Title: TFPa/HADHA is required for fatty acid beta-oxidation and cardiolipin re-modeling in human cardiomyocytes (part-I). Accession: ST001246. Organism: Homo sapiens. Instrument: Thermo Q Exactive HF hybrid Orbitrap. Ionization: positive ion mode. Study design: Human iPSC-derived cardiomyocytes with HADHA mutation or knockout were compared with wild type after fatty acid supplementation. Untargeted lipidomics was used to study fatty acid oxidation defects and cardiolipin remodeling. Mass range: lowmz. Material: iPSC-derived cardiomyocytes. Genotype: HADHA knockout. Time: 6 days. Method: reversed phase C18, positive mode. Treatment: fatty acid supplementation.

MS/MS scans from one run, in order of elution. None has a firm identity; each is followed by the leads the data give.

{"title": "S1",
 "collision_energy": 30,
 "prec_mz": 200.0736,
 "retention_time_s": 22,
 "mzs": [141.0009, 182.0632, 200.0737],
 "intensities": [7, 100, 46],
 "annotation": ["C6H5O2S+", "C9H12NOS+", "C9H14NO2S+ precursor"]}
Interpretation: Best ion formula, uncertain: C9H14NO2S+.

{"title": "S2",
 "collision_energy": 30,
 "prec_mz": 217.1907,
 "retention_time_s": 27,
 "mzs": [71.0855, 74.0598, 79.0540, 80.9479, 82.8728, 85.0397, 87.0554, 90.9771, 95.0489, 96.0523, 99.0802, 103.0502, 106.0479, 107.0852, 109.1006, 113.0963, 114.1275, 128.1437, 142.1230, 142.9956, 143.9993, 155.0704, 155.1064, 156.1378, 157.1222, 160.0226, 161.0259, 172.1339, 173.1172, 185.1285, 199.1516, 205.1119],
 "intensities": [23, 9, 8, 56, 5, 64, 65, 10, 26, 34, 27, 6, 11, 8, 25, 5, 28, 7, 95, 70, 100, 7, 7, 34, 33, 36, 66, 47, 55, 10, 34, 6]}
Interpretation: Neutral losses: C2H7N to 172.1339. Fragments with one fitting formula: 157.1222 C9H17O2+, 156.1378 C9H18NO+, 142.1230 C8H16NO+, 128.1437 C8H18N+, 114.1275 C7H16N+, 113.0963 C7H13O+, 103.0502 C3H7N2O2+, 99.0802 C6H11O+, 87.0554 C3H7N2O+, 74.0598 C3H8NO+, 71.0855 C5H11+. Formula: undetermined. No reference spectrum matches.

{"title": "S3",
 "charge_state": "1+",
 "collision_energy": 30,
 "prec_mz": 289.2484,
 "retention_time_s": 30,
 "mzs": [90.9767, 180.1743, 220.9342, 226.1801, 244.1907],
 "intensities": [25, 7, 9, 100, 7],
 "annotation": ["", "C12H22N+", "", "C13H24NO2+", "C13H26NO3+"]}
Interpretation: Best ion formula, uncertain: C15H33N2O3+. Another ion of the same compound would help confirm this.

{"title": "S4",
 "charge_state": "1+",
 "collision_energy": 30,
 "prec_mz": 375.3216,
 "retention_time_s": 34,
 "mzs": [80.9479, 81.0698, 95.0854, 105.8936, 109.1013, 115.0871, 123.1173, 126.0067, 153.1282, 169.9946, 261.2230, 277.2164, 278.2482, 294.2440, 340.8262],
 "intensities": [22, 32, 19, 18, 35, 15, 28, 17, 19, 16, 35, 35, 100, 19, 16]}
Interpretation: Fragments with one fitting formula: 109.1013 C8H13+, 95.0854 C7H11+, 81.0698 C6H9+. Formula: undetermined. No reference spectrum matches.

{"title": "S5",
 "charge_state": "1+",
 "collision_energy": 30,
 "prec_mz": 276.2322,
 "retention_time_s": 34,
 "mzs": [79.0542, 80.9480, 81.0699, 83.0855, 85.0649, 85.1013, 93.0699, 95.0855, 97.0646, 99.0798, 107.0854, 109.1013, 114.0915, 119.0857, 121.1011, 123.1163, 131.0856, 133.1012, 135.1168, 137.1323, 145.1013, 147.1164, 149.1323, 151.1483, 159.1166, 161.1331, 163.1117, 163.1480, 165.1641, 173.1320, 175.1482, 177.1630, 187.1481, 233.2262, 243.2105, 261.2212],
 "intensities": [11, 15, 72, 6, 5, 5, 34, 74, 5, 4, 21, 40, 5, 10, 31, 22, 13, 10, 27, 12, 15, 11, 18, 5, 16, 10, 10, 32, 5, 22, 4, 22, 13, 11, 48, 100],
 "annotation": ["C6H7+", "", "C6H9+", "C6H11+", "C5H9O+", "C6H13+", "C7H9+", "C7H11+", "C6H9O+", "C6H11O+", "C8H11+", "C8H13+", "C6H12NO+", "C9H11+", "C9H13+", "C9H15+", "C10H11+", "C10H13+", "C10H15+", "C10H17+", "C11H13+", "C11H15+", "C11H17+", "C11H19+", "C12H15+", "C12H17+", "C11H15O+", "C12H19+", "C12H21+", "C13H17+", "C13H19+", "C13H21+", "C14H19+", "C17H29+", "", ""]}
Interpretation: Best ion formula, uncertain: C18H30NO+.

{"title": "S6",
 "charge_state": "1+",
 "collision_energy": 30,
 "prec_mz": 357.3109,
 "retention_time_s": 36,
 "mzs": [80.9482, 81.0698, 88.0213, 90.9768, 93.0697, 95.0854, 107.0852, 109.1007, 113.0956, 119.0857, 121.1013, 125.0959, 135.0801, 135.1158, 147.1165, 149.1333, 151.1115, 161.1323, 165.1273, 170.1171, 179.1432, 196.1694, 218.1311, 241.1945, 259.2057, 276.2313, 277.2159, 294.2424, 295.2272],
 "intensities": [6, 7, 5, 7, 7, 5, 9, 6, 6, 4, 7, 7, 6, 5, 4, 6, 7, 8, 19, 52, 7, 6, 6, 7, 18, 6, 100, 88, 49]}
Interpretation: Best ion formula, uncertain: C20H41N2O3+. Another ion of the same compound would help confirm this. Some main peaks are unassigned, so the spectrum may be mixed.

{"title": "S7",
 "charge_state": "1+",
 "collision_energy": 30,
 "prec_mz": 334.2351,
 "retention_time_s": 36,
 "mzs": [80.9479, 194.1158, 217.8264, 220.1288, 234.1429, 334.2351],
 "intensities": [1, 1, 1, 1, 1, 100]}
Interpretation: Composition C18H33NNaO3+; not identified further. Another ion of the same compound would help confirm this.

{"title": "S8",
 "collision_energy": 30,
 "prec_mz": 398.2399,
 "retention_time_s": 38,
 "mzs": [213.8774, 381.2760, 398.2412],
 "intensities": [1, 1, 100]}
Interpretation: Best ion formula, uncertain: C21H33N3NaO3+. Another ion of the same compound would help confirm this.

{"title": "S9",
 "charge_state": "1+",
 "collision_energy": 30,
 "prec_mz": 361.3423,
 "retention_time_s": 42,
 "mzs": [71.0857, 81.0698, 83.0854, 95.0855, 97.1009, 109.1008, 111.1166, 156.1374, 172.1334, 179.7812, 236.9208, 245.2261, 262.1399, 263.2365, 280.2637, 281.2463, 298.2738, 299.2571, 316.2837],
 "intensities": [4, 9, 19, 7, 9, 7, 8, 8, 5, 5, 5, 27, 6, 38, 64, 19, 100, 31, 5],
 "annotation": ["C5H11+", "C6H9+", "C6H11+", "C7H11+", "C7H13+", "C8H13+", "C8H15+", "C9H18NO+", "C9H18NO2+", "", "", "", "", "", "C18H34NO+", "", "C18H36NO2+", "", "C18H38NO3+"]}
Interpretation: Best ion formula, uncertain: C20H45N2O3+. Another ion of the same compound would help confirm this.

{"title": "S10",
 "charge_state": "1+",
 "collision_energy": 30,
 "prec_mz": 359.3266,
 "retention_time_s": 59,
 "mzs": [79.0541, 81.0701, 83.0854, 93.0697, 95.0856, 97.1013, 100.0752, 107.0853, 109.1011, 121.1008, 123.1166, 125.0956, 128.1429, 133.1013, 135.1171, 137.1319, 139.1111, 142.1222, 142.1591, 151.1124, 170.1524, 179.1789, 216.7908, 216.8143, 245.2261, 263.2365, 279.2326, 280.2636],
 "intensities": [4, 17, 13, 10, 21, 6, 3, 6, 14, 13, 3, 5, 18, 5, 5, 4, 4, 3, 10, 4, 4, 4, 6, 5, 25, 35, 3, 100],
 "annotation": ["", "C6H9+", "C6H11+", "C7H9+", "C7H11+", "C7H13+", "", "C8H11+", "C8H13+", "C9H13+", "", "C8H13O+", "C8H18N+", "C10H13+", "C10H15+", "", "", "", "C9H20N+", "C10H15O+", "", "", "", "", "C18H29+", "C18H31O+", "", "C18H34NO+"]}
Interpretation: Best ion formula, uncertain: C20H43N2O3+. This spectrum alone may not be enough to confirm it.

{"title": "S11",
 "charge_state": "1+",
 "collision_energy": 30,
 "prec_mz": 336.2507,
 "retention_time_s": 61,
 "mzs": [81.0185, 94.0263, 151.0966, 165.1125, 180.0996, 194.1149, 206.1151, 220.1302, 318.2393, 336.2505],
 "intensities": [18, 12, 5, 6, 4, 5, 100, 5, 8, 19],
 "annotation": ["", "C3H5NNaO+", "", "", "C8H15NNaO2+", "C9H17NNaO2+", "C10H17NNaO2+", "C11H19NNaO2+", "C18H33NNaO2+", "C18H35NNaO3+ precursor"]}
Interpretation: Ion C18H35NNaO3+, likely [M+Na]+ of C18H35NO3; structure open. This scan alone may not settle the call.

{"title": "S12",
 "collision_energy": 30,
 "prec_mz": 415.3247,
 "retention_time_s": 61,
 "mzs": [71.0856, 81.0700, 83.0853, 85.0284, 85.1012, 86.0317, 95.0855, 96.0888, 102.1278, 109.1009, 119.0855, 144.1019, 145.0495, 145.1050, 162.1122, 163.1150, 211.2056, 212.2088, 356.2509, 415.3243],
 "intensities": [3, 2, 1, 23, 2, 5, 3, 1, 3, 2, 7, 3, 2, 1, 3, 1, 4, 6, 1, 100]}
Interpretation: A weak lead: CAR 16:1;O, C23H43NO5, [M+H]+. The selected precursor is its M+1 isotope peak.

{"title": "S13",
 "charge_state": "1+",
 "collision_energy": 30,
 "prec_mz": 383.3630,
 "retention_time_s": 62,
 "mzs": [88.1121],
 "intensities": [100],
 "annotation": ["C5H14N+"]}
Interpretation: Best ion formula, uncertain: C23H47N2O2+. This scan alone may not settle the call.

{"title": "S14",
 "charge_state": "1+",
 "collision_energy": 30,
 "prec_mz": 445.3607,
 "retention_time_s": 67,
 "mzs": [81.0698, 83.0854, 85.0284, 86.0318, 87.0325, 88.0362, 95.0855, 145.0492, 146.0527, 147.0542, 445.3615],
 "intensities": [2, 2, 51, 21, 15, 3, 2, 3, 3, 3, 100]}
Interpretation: Fragments with one fitting formula: 145.0492 C6H9O4+, 85.0284 C4H5O2+. Formula: undetermined. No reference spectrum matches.

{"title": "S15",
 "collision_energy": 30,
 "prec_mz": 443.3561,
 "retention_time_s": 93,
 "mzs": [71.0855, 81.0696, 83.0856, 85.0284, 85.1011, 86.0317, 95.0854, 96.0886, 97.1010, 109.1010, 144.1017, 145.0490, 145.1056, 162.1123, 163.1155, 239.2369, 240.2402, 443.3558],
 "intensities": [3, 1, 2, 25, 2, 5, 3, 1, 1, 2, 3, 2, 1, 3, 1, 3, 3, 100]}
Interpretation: Likely the lipid CAR 18:1;O (C25H47NO5, [M+H]+). The selected precursor is its M+1 isotope peak.
